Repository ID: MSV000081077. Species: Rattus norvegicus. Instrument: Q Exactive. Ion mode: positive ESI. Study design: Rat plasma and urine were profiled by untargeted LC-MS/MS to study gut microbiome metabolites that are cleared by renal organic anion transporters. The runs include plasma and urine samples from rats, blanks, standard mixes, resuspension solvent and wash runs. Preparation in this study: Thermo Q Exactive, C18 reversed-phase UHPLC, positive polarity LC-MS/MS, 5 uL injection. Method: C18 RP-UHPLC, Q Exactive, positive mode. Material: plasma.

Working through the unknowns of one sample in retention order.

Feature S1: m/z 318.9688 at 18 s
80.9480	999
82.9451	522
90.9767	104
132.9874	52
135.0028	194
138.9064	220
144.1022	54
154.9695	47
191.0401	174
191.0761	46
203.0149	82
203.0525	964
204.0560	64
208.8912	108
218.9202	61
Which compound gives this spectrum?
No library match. No formula scored well. Mass differences fit C6H12O6 to 138.9064.

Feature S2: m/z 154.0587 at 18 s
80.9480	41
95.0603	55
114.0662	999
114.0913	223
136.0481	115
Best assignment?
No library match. Ranked ion formulas (unconfirmed): C4H9N3NaO2+ (score 0.21, explains 56%). Mass differences fit H2O to 136.0481. By mass alone: 114.0662 C4H8N3O+.

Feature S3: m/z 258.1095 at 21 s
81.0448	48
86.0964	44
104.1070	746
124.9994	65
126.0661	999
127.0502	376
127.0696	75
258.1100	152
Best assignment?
The ion is C8H21NO6P+. This scan alone may not settle the call.

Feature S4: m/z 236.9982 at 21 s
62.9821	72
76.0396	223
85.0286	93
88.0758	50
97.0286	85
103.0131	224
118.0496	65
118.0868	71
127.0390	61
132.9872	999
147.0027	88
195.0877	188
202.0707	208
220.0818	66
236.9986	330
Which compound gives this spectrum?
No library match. No formula scored well.

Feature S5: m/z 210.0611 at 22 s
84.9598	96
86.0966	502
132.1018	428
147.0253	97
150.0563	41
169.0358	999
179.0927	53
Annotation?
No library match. Ranked ion formulas (unconfirmed): C7H16NO2S2+ (score 0.36, explains 48%).

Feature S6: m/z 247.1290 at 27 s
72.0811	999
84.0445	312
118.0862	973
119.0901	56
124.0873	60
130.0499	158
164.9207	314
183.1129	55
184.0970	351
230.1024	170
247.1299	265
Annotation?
Peaks explained: 184.0970 C9H14NO3+, 118.0862 C5H12NO2+, 72.0811 C4H10N+. Tentatively gamma-glutamylvaline, CC(C)C(NC(=O)CCC(N)C(=O)O)C(=O)O (C10H18N2O5, [M+H]+). Likely class: Carboxylic acids and derivatives.
Structure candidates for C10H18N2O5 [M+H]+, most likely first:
- gamma-glutamylvaline, CC(C)C(NC(=O)CCC(N)C(=O)O)C(=O)O 0.69
- 2-amino-5-[[(1S)-1-carboxybutyl]amino]-5-oxopentanoic acid, CCCC(NC(=O)CCC(N)C(=O)O)C(=O)O 0.04
- other 0.27

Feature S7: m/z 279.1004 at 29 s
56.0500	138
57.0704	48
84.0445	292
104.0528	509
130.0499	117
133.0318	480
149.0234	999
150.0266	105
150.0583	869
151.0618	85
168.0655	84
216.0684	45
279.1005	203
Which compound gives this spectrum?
Likely gamma-Glutamylmethionine, CSCCC(NC(=O)CCC(N)C(=O)O)C(=O)O (C10H18N2O5S, [M+H]+). Likely class: Carboxylic acids and derivatives.
Structure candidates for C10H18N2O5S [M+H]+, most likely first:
- gamma-Glutamylmethionine, CSCCC(NC(=O)CCC(N)C(=O)O)C(=O)O 0.80
- other 0.20

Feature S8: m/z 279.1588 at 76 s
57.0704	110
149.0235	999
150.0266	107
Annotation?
Likely formula C16H22O4 ([M+H]+, ion C16H23O4+). Likely class: Benzene and substituted derivatives.
Structure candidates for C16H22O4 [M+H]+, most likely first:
- Dibutyl phthalate, CCCCOC(=O)c1ccccc1C(=O)OCCCC 0.30
- Diisobutyl phthalate, CC(C)COC(=O)c1ccccc1C(=O)OCC(C)C 0.11
- other 0.59
